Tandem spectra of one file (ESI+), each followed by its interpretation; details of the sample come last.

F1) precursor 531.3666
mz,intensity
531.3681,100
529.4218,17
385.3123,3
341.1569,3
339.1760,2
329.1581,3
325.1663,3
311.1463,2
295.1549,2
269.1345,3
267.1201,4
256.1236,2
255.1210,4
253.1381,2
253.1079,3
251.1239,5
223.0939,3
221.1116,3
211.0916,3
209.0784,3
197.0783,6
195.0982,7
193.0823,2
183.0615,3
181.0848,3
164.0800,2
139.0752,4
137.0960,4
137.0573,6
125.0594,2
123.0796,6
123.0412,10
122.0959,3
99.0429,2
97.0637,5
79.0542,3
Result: Fragments with one fitting formula: 137.0960 C9H13O+, 125.0594 C7H9O2+, 122.0959 C8H12N+, 79.0542 C6H7+. RT 6.5 min.

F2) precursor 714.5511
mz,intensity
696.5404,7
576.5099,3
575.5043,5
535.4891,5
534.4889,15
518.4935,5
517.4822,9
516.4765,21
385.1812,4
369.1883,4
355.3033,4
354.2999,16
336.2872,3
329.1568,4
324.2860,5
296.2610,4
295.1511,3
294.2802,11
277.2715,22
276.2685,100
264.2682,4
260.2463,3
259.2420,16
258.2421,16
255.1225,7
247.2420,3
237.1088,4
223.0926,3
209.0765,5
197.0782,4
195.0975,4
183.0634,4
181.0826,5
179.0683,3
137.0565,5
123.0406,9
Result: Likely formula C40H75NO9 ([M+H]+, ion C40H76NO9+). Class: Sphingolipids. RT 6.9 min.
Peak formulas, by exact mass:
- m/z 255.1225 C13H19O5+
- m/z 258.2421 C15H32NO2+
- m/z 259.2420 C19H31+
- m/z 264.2682 C18H34N+
- m/z 276.2685 C19H34N+
- m/z 354.2999 C21H40NO3+
- m/z 516.4765 C34H62NO2+
- m/z 518.4935 C34H64NO2+
- m/z 534.4889 C34H64NO3+
- m/z 575.5043 C37H67O4+
- m/z 696.5404 C40H74NO8+ (loss of H2O)

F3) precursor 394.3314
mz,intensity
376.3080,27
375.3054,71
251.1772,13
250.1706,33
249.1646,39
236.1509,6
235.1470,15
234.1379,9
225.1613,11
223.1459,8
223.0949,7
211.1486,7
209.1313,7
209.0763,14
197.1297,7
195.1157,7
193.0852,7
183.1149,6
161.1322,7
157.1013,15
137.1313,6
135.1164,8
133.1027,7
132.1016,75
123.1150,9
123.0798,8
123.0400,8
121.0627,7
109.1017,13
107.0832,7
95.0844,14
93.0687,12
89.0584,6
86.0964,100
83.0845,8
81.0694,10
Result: Likely the lipid FA 18:2 amide of leucine (C24H43NO3, [M+H]+). RT 6.0 min.
Peak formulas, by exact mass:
- m/z 81.0694 C6H9+
- m/z 83.0845 C6H11+
- m/z 86.0964 C5H12N+
- m/z 93.0687 C7H9+
- m/z 95.0844 C7H11+
- m/z 109.1017 C8H13+
- m/z 132.1016 C6H14NO2+
- m/z 135.1164 C10H15+
- m/z 137.1313 C10H17+
- m/z 157.1013 C12H13+
- m/z 161.1322 C12H17+
- m/z 193.0852 C11H13O3+
- m/z 195.1157 C15H15+
- m/z 209.1313 C16H17+

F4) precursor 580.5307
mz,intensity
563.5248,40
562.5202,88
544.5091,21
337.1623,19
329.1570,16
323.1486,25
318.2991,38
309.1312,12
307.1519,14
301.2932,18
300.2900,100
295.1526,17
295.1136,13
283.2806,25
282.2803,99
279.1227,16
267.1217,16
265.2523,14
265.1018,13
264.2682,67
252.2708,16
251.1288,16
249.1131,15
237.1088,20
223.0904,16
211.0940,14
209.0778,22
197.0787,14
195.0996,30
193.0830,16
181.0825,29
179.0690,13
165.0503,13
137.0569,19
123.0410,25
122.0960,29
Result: Likely formula C36H69NO4 ([M+H]+, ion C36H70NO4+). RT 7.5 min.

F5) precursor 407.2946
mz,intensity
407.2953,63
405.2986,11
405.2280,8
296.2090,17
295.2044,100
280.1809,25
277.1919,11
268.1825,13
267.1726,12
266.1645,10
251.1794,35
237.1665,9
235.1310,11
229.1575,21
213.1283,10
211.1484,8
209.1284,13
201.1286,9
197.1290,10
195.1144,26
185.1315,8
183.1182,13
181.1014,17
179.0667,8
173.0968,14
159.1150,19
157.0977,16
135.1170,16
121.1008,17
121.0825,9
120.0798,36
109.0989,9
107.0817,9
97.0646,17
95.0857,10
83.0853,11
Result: Fragments with one fitting formula: 135.1170 C10H15+, 121.1008 C9H13+, 120.0798 C8H10N+, 97.0646 C6H9O+, 95.0857 C7H11+, 83.0853 C6H11+. Possible markers: 120.0798 (phenylalanine immonium). RT 6.2 min.

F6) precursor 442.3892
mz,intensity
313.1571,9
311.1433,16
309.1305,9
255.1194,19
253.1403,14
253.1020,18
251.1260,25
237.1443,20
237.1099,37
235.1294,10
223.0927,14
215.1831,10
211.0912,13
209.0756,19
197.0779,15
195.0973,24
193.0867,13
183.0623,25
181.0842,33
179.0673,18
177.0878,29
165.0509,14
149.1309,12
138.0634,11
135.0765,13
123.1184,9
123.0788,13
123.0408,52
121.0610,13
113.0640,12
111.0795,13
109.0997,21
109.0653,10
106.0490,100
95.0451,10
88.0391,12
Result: Best ion formula, uncertain: C26H52NO4+. Some main peaks are unassigned, so the spectrum may be mixed. RT 6.9 min.

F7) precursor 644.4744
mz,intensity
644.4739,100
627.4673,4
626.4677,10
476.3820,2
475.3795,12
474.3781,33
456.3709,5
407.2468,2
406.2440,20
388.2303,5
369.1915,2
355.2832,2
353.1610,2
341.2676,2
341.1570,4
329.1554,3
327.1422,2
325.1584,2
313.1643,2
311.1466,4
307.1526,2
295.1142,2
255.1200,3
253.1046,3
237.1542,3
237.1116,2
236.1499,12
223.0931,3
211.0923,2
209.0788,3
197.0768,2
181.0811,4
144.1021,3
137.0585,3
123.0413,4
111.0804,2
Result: Fragments with one fitting formula: 144.1021 C7H14NO2+, 111.0804 C7H11O+. RT 5.6 min.

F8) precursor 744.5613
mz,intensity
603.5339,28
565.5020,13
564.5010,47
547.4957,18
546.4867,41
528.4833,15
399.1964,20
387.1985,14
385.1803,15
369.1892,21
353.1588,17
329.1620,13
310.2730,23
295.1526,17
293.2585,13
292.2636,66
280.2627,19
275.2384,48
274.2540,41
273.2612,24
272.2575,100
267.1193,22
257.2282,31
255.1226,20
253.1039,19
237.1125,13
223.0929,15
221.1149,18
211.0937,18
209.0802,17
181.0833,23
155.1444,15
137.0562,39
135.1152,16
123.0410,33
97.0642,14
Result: A weak lead: HexCer 35:2;O4, C41H77NO10, [M+H]+. RT 6.4 min.

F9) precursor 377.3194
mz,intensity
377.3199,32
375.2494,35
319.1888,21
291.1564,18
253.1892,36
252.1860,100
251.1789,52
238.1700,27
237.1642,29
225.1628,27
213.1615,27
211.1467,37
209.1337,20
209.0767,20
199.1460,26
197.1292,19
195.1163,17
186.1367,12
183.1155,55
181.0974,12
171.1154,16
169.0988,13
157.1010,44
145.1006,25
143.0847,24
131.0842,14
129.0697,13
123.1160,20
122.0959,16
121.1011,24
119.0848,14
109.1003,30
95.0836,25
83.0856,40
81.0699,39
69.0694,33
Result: Best ion formula, uncertain: C28H41+. RT 8.3 min.
Peak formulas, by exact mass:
- m/z 69.0694 C5H9+
- m/z 81.0699 C6H9+
- m/z 83.0856 C6H11+
- m/z 109.1003 C8H13+
- m/z 119.0848 C9H11+
- m/z 121.1011 C9H13+
- m/z 123.1160 C9H15+
- m/z 129.0697 C10H9+
- m/z 131.0842 C10H11+
- m/z 143.0847 C11H11+
- m/z 145.1006 C11H13+
- m/z 157.1010 C12H13+
- m/z 171.1154 C13H15+
- m/z 183.1155 C14H15+
- m/z 195.1163 C15H15+
- m/z 211.1467 C16H19+
- m/z 225.1628 C17H21+
- m/z 238.1700 C18H22+•
- m/z 251.1789 C19H23+
- m/z 252.1860 C19H24+•
- m/z 377.3199 C28H41+ precursor
Chance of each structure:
- CC(C)C(C)C=CC(C)C1CC=C2C3=C(CCC21C)C1(C)CCC(O)CC1=CC3 as [M+H-H2O]+: 0.08
- CC(C)C(C)C=CC(C)C1CCC2C3=CC=C4C=CCCC4(C)C3=CCC21C as [M+H]+: 0.07
- not listed: 0.85

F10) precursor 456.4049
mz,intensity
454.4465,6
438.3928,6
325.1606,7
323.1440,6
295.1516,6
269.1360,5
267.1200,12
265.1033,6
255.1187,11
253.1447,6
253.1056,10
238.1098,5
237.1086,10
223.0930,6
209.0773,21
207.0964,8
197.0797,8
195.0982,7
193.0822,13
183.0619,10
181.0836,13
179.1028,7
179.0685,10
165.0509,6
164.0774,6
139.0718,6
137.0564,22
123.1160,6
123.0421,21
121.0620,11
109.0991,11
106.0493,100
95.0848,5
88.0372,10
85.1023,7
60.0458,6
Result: The ion is C27H54NO4+. Some main peaks are unassigned, so the spectrum may be mixed. RT 7.1 min.

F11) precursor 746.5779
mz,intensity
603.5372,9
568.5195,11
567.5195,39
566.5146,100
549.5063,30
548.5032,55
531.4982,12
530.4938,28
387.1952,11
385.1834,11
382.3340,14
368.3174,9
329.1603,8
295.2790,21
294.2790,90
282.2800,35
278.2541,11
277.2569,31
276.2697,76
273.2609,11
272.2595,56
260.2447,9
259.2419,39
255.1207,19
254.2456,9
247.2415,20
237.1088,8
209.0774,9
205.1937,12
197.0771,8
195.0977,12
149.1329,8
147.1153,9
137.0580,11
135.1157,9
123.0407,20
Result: Precursor loses C6H12O6 to 566.5146. Fragments with one fitting formula: 135.1157 C10H15+. RT 6.5 min.

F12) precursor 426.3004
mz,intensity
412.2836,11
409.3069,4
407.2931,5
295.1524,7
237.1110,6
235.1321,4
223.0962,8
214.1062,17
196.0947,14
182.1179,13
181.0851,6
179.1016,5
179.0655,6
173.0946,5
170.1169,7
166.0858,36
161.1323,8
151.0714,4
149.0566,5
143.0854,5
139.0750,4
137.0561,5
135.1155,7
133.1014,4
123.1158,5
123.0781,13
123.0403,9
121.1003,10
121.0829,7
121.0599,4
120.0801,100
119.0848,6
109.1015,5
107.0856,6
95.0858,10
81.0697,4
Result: A weak lead: FA 18:3 amide of phenylalanine, C27H39NO3, [M+H]+. RT 5.8 min.
Peak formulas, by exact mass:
- m/z 81.0697 C6H9+
- m/z 95.0858 C7H11+
- m/z 107.0856 C8H11+
- m/z 109.1015 C8H13+
- m/z 119.0848 C9H11+
- m/z 120.0801 C8H10N+
- m/z 121.1003 C9H13+
- m/z 123.1158 C9H15+
- m/z 133.1014 C10H13+
- m/z 135.1155 C10H15+
- m/z 139.0750 C8H11O2+
- m/z 143.0854 C11H11+
- m/z 161.1323 C12H17+
- m/z 166.0858 C9H12NO2+
- m/z 170.1169 C9H16NO2+
- m/z 173.0946 C12H13O+
- m/z 181.0851 C10H13O3+
- m/z 182.1179 C10H16NO2+
- m/z 235.1321 C14H19O3+
- m/z 412.2836 C26H38NO3+ (loss of CH2)

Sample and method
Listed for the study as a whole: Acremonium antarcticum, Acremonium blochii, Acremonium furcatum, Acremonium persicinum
Instrument: impact HD
Preparation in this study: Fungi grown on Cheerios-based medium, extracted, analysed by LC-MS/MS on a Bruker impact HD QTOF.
Medium: Cheerios-based medium
Method: LC-MS/MS, Bruker impact HD
Dataset: Metabolomic fungi samples grown on a Cheerios-based medium
MassIVE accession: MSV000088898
